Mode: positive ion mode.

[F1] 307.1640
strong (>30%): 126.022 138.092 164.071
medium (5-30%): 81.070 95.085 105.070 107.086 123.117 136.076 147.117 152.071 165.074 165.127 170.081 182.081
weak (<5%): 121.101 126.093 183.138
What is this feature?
Tentative composition C14H24N2NaO4+. This ion alone may not settle the call. Retention time: 156 s.
Assigned peaks: 81.070 = C6H9+ | 95.085 = C7H11+ | 105.070 = C8H9+ | 107.086 = C8H11+ | 121.101 = C9H13+ (C5H11N2NaO4 lost) | 123.117 = C9H15+ (C5H9N2NaO4 lost) | 136.076 = C8H10NO+ (C6H14NNaO3 lost) | 138.092 = C8H12NO+ (C6H12NNaO3 lost) | 147.117 = C11H15+ (C3H9N2NaO4 lost) | 152.071 = C8H10NO2+ (C6H14NNaO2 lost) | 164.071 = C9H10NO2+ (C5H14NNaO2 lost) | 165.127 = C11H17O+ (C3H7N2NaO3 lost) | 170.081 = C8H12NO3+ (C6H12NNaO lost) | 182.081 = C9H12NO3+ (C5H12NNaO lost) | 183.138 = C11H19O2+ (C3H5N2NaO2 lost)

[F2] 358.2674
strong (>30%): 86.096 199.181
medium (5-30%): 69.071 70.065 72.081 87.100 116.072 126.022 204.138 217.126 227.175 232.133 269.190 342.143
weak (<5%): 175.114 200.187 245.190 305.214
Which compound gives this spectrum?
Ion C18H36N3O4+, likely [M+H]+ of C18H35N3O4; structure open. Retention time: 157 s.
Possible structures for C18H35N3O4 [M+H]+ (probability): Leu-leu-leu, CC(C)CC(N)C(=O)NC(CC(C)C)C(=O)NC(CC(C)C)C(=O)O: 0.15 | Ile-Ile-Ile, CCC(C)C(N)C(=O)NC(C(=O)NC(C(=O)O)C(C)CC)C(C)CC: 0.04 | none of these: 0.81
Assigned peaks: 69.071 = C5H9+ | 70.065 = C4H8N+ | 72.081 = C4H10N+ | 86.096 = C5H12N+ | 199.181 = C11H23N2O+ (C7H13NO3 lost) | 227.175 = C12H23N2O2+ (C6H13NO2 lost) | 245.190 = C17H25O+ (CH11N3O3 lost)

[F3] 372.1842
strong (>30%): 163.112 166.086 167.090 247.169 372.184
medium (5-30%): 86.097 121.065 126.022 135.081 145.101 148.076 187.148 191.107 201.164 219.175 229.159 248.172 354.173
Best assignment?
Ion C18H30NO5S+, likely [M+H]+ of C18H29NO5S; structure open. Retention time: 157 s.
Assigned peaks: 86.097 = C5H12N+ | 121.065 = C8H9O+ | 126.022 = C2H8NO3S+ | 135.081 = C9H11O+ | 145.101 = C11H13+ | 148.076 = C9H10NO+ | 163.112 = C11H15O+ | 166.086 = C9H12NO2+ | 187.148 = C14H19+ (C4H11NO5S lost) | 191.107 = C12H15O2+ (C6H15NO3S lost) | 201.164 = C15H21+ (C3H9NO5S lost) | 219.175 = C15H23O+ (C3H7NO4S lost) | 229.159 = C16H21O+ (C2H9NO4S lost) | 247.169 = C16H23O2+ (C2H7NO3S lost) | 354.173 = C18H28NO4S+ (H2O lost) | 372.184 = precursor

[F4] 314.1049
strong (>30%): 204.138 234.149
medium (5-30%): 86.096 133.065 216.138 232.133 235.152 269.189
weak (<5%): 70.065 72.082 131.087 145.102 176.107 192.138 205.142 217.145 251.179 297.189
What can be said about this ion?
Neutral losses: SO3 to 234.149. Small ions: 86.096 C5H12N+. Formula candidates: C14H20NO5S+, score 0.35. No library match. Retention time: 158 s.

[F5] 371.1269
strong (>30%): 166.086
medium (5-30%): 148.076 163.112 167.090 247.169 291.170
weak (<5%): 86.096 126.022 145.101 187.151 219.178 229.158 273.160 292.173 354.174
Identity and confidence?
Neutral losses: SO3 to 291.170. Formula candidates: C16H23N2O6S+, score 0.12. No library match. Retention time: 159 s.

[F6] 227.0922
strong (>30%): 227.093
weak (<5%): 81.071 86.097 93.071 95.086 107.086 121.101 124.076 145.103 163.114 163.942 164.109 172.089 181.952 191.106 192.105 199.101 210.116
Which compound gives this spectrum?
Small ions: 121.101 C9H13+, 107.086 C8H11+, 95.086 C7H11+, 93.071 C7H9+, 81.071 C6H9+. Formula: undetermined. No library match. Retention time: 159 s.

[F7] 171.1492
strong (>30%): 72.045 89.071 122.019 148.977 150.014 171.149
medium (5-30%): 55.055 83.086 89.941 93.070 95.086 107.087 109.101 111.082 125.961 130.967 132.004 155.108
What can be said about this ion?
Tentatively 3-Cyclohexyl-1,1-dimethylurea, CN(C)C(=O)NC1CCCCC1 (C9H18N2O, [M+H]+). Retention time: 160 s.
Possible structures for C9H18N2O [M+H]+ (probability): 3-Cyclohexyl-1,1-dimethylurea, CN(C)C(=O)NC1CCCCC1: 0.61 | none of these: 0.39
Assigned peaks: 55.055 = C4H7+ (C5H12N2O lost) | 72.045 = C3H6NO+ (C6H13N lost) | 83.086 = C6H11+ (C3H8N2O lost) | 89.071 = C3H9N2O+ (C6H10 lost) | 93.070 = C7H9+ (C2H10N2O lost) | 95.086 = C7H11+ (C2H8N2O lost) | 107.087 = C8H11+ (CH8N2O lost) | 109.101 = C8H13+ (CH6N2O lost) | 171.149 = precursor

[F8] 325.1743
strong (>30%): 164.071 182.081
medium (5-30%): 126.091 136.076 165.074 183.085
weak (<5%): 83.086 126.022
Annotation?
Formula candidates: C16H25N2O5+, score 0.14. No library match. Retention time: 160 s.

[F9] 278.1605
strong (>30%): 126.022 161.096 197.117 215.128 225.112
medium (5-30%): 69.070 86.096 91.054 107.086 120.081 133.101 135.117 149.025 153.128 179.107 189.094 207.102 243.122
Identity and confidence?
Ion formula C12H24NO6+; adduct and structure open. Retention time: 161 s.
Assigned peaks: 69.070 = C5H9+ | 91.054 = C7H7+ (C5H17NO6 lost) | 107.086 = C8H11+ (C4H13NO6 lost) | 133.101 = C10H13+ (C2H11NO6 lost) | 135.117 = C10H15+ (C2H9NO6 lost) | 153.128 = C10H17O+ (C2H7NO5 lost) | 161.096 = C11H13O+ (CH11NO5 lost) | 179.107 = C11H15O2+ (CH9NO4 lost) | 197.117 = C11H17O3+ (CH7NO3 lost) | 207.102 = C12H15O3+ (H9NO3 lost) | 215.128 = C11H19O4+ (CH5NO2 lost) | 225.112 = C12H17O4+ (2 H2O + NH3 lost) | 243.122 = C12H19O5+ (H2O + NH3 lost)

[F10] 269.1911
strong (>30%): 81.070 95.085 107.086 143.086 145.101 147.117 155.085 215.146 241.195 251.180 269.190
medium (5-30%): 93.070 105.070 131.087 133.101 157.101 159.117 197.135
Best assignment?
Neutral losses: H2O to 251.180. Small ions: 159.117 C12H15+, 157.101 C12H13+, 155.085 C12H11+, 147.117 C11H15+, 145.101 C11H13+, 143.086 C11H11+, 133.101 C10H13+, 107.086 C8H11+, 105.070 C8H9+, 95.085 C7H11+, 93.070 C7H9+, 81.070 C6H9+. Formula: undetermined. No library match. Retention time: 161 s.

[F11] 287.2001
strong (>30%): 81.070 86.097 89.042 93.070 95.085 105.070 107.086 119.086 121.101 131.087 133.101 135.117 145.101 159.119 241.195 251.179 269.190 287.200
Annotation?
Neutral losses: H2O to 269.190, 2 H2O to 251.179, CH2O2 to 241.195. Small ions: 145.101 C11H13+, 135.117 C10H15+, 133.101 C10H13+, 121.101 C9H13+, 119.086 C9H11+, 107.086 C8H11+, 105.070 C8H9+, 95.085 C7H11+, 93.070 C7H9+, 86.097 C5H12N+, 81.070 C6H9+. Often a marker: 86.097 (leucine or isoleucine immonium); isomers are possible. Formula: undetermined. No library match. Retention time: 161 s.

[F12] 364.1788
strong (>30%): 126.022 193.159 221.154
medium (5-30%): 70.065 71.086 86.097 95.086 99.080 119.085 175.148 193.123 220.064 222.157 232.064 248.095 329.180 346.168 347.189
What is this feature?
A weak lead: FA 14:2;O2 amide of taurine, C16H29NO6S, [M+H]+. A better scan would help confirm this. Retention time: 162 s.
Assigned peaks: 70.065 = C4H8N+ | 71.086 = C5H11+ | 86.097 = C5H12N+ | 95.086 = C7H11+ | 99.080 = C6H11O+ | 119.085 = C9H11+ | 126.022 = C2H8NO3S+ | 175.148 = C13H19+ (C3H11NO6S lost) | 193.123 = C12H17O2+ (C4H13NO4S lost) | 193.159 = C13H21O+ (C3H9NO5S lost) | 220.064 = C8H14NO4S+ (C8H16O2 lost) | 221.154 = C14H21O2+ (C2H9NO4S lost) | 232.064 = C9H14NO4S+ (C7H16O2 lost) | 248.095 = C10H18NO4S+ (C6H12O2 lost) | 346.168 = C16H28NO5S+ (H2O lost)

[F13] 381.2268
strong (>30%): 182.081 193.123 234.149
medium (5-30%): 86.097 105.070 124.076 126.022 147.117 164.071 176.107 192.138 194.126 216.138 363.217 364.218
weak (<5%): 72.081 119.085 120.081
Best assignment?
Neutral losses: H2O to 363.217. Small ions: 147.117 C11H15+, 124.076 C7H10NO+, 105.070 C8H9+, 86.097 C5H12N+. Formula: undetermined. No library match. Retention time: 162 s.

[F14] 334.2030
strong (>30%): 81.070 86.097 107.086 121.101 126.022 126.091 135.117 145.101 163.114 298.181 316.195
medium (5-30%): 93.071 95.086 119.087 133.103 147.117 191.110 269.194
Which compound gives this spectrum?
Small ions: 147.117 C11H15+, 145.101 C11H13+, 135.117 C10H15+, 121.101 C9H13+, 107.086 C8H11+, 95.086 C7H11+, 93.071 C7H9+, 86.097 C5H12N+, 81.070 C6H9+. Often a marker: 86.097 (leucine or isoleucine immonium); isomers are possible. Formula candidates: C16H32NO4S+, score 0.10. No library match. Retention time: 163 s.

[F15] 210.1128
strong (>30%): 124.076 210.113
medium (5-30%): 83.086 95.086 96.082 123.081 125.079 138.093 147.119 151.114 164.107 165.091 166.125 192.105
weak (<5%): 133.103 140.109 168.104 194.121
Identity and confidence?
Ion formula C11H16NO3+; adduct and structure open. A better scan would help confirm this. Retention time: 164 s.
Assigned peaks: 83.086 = C6H11+ (C5H5NO3 lost) | 95.086 = C7H11+ (C4H5NO3 lost) | 96.082 = C6H10N+ (C5H6O3 lost) | 123.081 = C8H11O+ (C3H5NO2 lost) | 124.076 = C7H10NO+ (C4H6O2 lost) | 164.107 = C10H14NO+ (CH2O2 lost) | 165.091 = C10H13O2+ (CH3NO lost) | 210.113 = precursor

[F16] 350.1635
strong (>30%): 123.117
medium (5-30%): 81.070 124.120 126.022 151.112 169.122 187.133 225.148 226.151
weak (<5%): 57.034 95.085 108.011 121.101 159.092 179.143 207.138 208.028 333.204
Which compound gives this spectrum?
Small ions: 123.117 C9H15+, 81.070 C6H9+. Formula candidates: C15H28NO6S+, score 0.37. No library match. Retention time: 164 s.

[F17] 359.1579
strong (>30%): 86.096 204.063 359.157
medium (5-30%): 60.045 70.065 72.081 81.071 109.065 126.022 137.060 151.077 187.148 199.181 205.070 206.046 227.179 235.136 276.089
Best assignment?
Ion C17H24N2NaO5+, likely [M+Na]+ of C17H24N2O5; structure open. A better scan would help confirm this. Retention time: 164 s.
Assigned peaks: 60.045 = C2H6NO+ | 70.065 = C4H8N+ | 72.081 = C4H10N+ | 81.071 = C6H9+ | 86.096 = C5H12N+ | 109.065 = C7H9O+ | 137.060 = C8H9O2+ | 187.148 = C14H19+ (C3H5N2NaO5 lost) | 204.063 = C9H11NNaO3+ (C8H13NO2 lost) | 205.070 = C9H12NNaO3+• | 206.046 = C10H8NO4+ (C7H16NNaO lost) | 359.157 = precursor

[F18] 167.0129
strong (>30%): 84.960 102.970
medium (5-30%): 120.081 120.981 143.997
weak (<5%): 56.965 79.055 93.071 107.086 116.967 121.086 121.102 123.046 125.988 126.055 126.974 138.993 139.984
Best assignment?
Reads as calcium adduct ion (CaC5H7N2O2+). A better scan would help confirm this. Retention time: 165 s.

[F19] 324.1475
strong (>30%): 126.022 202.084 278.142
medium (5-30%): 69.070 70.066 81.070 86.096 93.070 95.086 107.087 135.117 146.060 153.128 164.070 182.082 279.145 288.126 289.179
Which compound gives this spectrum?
Ion C13H26NO6S+, likely [M+H]+ of C13H25NO6S; structure open. Retention time: 165 s.
Possible structures for C13H25NO6S [M+H]+ (probability): O=C(O)CCCCCCCCCC(=O)NCCS(=O)(=O)O (in silico): 0.14 | none of these: 0.86
Assigned peaks: 69.070 = C5H9+ | 70.066 = C4H8N+ | 81.070 = C6H9+ | 86.096 = C5H12N+ | 93.070 = C7H9+ | 95.086 = C7H11+ | 126.022 = C2H8NO3S+ (C11H18O3 lost) | 135.117 = C10H15+ (C3H11NO6S lost) | 146.060 = C9H8NO+ (C4H18O5S lost) | 153.128 = C10H17O+ (C3H9NO5S lost) | 164.070 = C9H10NO2+ (C4H16O4S lost) | 278.142 = C12H24NO4S+ (CH2O2 lost) | 288.126 = C13H22NO4S+ (2 H2O lost)

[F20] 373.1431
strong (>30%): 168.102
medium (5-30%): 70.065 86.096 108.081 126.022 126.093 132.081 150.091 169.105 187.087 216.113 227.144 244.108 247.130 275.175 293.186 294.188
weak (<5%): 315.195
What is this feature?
Neutral losses: SO3 to 293.186. Small ions: 132.081 C9H10N+, 108.081 C7H10N+, 86.096 C5H12N+, 70.065 C4H8N+. Often a marker: 86.096 (leucine or isoleucine immonium); isomers are possible. Formula candidates: C16H25N2O6S+, score 0.11. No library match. Retention time: 166 s.

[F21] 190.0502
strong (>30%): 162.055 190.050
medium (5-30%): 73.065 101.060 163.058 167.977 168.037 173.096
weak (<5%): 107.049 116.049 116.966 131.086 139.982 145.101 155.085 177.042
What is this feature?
Tentatively Kynurenic acid, O=C(O)c1cc(=O)c2ccccc2[nH]1 (C10H7NO3, [M+H]+). Class: Quinolines and derivatives. Retention time: 166 s.
Possible structures for C10H7NO3 [M+H]+ (probability): Kynurenic acid, O=C(O)c1cc(=O)c2ccccc2[nH]1: 0.52 | 8-hydroxy-2-quinolinecarboxylic acid, O=C(O)c1ccc2cccc(O)c2n1: 0.05 | none of these: 0.43
Assigned peaks: 162.055 = C9H8NO2+ (CO lost) | 190.050 = precursor

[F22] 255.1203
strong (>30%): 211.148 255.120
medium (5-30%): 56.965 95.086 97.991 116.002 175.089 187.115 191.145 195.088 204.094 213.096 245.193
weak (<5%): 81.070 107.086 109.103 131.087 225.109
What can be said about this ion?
Tentative composition C11H20NaO5+. This ion alone may not settle the call. Retention time: 166 s.

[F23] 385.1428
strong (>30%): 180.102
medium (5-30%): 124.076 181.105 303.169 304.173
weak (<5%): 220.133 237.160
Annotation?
Formula candidates: C17H25N2O6S+, score 0.22. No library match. Retention time: 167 s.

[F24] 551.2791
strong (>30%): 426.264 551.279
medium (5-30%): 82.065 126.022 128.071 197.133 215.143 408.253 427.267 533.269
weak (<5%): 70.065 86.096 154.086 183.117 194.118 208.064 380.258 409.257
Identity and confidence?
Neutral losses: H2O to 533.269. Small ions: 86.096 C5H12N+, 82.065 C5H8N+, 70.065 C4H8N+. Formula candidates: C28H43N2O7S+, score 0.37. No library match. Retention time: 168 s.

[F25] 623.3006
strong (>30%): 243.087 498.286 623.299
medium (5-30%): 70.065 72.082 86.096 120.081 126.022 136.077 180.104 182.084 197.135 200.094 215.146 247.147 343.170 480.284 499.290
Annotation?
Small ions: 120.081 C8H10N+, 86.096 C5H12N+, 72.082 C4H10N+, 70.065 C4H8N+. Often a marker: 120.081 (phenylalanine immonium), 86.096 (leucine or isoleucine immonium), 70.065 (proline immonium); isomers are possible. Formula: undetermined. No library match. Retention time: 168 s.

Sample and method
Sample origin: Mus musculus
Instrument: Q-Exactive
Preparation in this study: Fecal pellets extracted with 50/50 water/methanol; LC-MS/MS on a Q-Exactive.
Time: collection 2
Medium: high-fat diet
Material: feces
Dose: 4 weeks
Latitude and longitude as deposited: 32.84 N, 117.26 W
Extract: 50/50 water/methanol
Cage: 9
Setting: In chamber
Treatment: intermittent hypoxia (IHH)
Genotype: LDLR knockout
Study: Mouse Fecal Metabolites
